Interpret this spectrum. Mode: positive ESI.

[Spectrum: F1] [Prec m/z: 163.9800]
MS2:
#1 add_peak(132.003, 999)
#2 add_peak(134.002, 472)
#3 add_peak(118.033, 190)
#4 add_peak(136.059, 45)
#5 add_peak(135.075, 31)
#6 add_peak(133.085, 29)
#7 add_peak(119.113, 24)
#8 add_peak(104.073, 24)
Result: Reads as inorganic or metal-containing ion. A better scan would help confirm this. (p = 0.78). RT = 18.3 min

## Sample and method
Organism: Homo sapiens
MS platform: LTQ Orbitrap Velos (Thermo Scientific)
Material: maternal plasma
Study: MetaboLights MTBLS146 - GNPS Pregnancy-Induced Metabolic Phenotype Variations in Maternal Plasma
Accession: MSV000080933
